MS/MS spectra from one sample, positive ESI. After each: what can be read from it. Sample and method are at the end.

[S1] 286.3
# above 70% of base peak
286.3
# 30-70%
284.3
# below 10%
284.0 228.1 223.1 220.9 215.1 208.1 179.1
Best ion formula, uncertain: C18H40NO+. A better scan would help confirm this. RT = 427 s

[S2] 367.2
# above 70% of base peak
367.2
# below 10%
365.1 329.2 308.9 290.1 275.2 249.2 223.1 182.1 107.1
Best ion formula, uncertain: C22H32NaO3+. This ion alone may not settle the call. RT = 457 s

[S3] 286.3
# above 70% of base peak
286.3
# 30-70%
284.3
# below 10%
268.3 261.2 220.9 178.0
Best ion formula, uncertain: C18H40NO+. A better scan would help confirm this. RT = 544 s

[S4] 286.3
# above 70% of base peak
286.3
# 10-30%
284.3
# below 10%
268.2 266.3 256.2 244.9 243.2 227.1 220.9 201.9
The ion is C18H40NO+. A better scan would help confirm this. RT = 565 s

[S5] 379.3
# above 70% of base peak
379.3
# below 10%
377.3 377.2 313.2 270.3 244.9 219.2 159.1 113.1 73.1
Best ion formula, uncertain: C24H36NaO2+. This ion alone may not settle the call. RT = 584 s

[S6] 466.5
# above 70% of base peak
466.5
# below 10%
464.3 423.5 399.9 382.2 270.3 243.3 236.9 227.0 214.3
Best ion formula, uncertain: C32H68N+. A better scan would help confirm this. RT = 585 s

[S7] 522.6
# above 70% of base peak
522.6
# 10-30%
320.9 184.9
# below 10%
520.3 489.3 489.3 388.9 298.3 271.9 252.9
Best ion formula, uncertain: C36H76N+. A better scan would help confirm this. RT = 597 s

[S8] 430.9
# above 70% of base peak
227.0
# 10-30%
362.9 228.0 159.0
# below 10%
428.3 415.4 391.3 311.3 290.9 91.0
Likely inorganic or metal-containing ion. RT = 622 s

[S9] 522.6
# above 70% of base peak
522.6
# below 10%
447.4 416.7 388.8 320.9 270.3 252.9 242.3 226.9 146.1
Best ion formula, uncertain: C36H76N+. A better scan would help confirm this. RT = 629 s

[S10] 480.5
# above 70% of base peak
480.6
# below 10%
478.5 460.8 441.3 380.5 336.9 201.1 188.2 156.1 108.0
Best ion formula, uncertain: C33H70N+. A better scan would help confirm this. RT = 633 s

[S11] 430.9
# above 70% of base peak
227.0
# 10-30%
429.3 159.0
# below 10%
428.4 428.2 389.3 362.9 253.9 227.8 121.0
Likely inorganic or metal-containing ion. RT = 654 s

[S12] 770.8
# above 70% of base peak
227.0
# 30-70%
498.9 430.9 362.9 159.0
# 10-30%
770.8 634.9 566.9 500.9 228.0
Probably not a sample metabolite as such: salt cluster ion, C11H7O18F6Na10+. RT = 659 s

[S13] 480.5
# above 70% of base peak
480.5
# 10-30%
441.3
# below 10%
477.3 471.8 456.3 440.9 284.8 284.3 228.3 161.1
Best ion formula, uncertain: C33H70N+. A better scan would help confirm this. RT = 663 s

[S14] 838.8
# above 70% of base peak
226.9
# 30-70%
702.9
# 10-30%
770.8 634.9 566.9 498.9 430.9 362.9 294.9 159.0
Probably not a sample metabolite as such: salt cluster ion, C12H8O20F6Na11+. RT = 663 s

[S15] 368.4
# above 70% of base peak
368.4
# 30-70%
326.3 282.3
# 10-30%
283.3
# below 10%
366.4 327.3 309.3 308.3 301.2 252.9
Best ion formula, uncertain: C23H46NO2+. RT = 676 s

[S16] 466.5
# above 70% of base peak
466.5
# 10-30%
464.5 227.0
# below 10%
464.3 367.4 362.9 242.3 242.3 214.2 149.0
Best ion formula, uncertain: C32H68N+. A better scan would help confirm this. RT = 679 s

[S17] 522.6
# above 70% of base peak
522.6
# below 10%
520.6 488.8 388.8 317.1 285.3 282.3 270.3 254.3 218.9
Best ion formula, uncertain: C36H76N+. A better scan would help confirm this. RT = 691 s

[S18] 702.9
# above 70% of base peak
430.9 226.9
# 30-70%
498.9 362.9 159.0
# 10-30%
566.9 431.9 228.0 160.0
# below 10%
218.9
Probably not a sample metabolite as such: salt cluster ion, C10H6O16F6Na9+. RT = 692 s

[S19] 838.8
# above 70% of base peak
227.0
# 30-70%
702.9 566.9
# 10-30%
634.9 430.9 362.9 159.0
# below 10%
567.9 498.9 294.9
Probably not a sample metabolite as such: salt cluster ion, C12H8O20F6Na11+. RT = 694 s

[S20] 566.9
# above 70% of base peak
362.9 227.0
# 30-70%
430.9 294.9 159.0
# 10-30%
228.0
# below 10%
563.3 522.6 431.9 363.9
Likely inorganic or metal-containing ion. RT = 696 s

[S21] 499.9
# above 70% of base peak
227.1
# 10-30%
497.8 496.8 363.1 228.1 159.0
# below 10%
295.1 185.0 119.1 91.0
Likely inorganic or metal-containing ion. A better scan would help confirm this. RT = 709 s

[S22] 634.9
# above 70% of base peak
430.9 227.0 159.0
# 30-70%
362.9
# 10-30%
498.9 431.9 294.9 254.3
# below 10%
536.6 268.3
Likely inorganic or metal-containing ion. RT = 728 s

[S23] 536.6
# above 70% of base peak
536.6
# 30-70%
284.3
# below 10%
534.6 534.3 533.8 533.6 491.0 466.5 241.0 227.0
Best ion formula, uncertain: C36H74NO+. A better scan would help confirm this. RT = 733 s

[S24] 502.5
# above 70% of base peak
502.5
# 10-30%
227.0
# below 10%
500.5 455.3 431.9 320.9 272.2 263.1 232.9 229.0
Best ion formula, uncertain: C32H65NNaO+. This ion alone may not settle the call. RT = 750 s

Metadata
Organism: Cyanobacteria
Mass spectrometer: maXis
Preparation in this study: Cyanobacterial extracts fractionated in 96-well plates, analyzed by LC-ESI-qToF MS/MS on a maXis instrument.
Sample: method: LC-ESI-qToF MS/MS, maXis
Title: Cyanobacteria
Repository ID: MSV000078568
